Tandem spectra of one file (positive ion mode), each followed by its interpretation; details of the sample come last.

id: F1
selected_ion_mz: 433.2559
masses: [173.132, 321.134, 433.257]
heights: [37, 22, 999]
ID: Tentative composition C25H37O6+. A better scan would help confirm this. tR 6.8 min.
Structure candidates for C25H36O6 [M+H]+, most likely first: CCCCOCC(O)COc1ccc(C(C)(C)c2ccc(OCC(O)CO)cc2)cc1: 0.32; none of these: 0.68

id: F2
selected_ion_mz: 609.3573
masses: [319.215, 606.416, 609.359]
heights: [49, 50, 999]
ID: Tentative composition C35H54KO6+. This ion alone may not settle the call. tR 6.5 min.

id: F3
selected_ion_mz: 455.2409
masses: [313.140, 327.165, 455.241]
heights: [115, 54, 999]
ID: Likely formula C25H36O6 ([M+Na]+, ion C25H36NaO6+). Class: Benzene and substituted derivatives. This ion alone may not settle the call. tR 3.8 min.

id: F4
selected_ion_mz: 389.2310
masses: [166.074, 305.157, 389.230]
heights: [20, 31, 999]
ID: Tentative composition C21H34NaO5+. A better scan would help confirm this. tR 6.9 min.

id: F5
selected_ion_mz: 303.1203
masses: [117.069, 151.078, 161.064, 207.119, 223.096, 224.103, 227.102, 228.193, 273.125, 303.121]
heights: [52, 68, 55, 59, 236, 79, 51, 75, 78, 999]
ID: Tentative composition C15H20NaO5+. This ion alone may not settle the call. tR 3.0 min.

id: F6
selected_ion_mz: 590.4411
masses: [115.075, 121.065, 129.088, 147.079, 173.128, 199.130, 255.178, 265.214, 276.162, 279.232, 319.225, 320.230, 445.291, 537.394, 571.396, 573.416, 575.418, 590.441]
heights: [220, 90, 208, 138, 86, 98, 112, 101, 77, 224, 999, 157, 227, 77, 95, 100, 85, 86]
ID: Tentative composition C35H60NO6+. tR 6.8 min.

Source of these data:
Sample origin: Cyanobacteria
MS platform: maXis
Title: Cyanobacteria Plate 32 33 34
Repository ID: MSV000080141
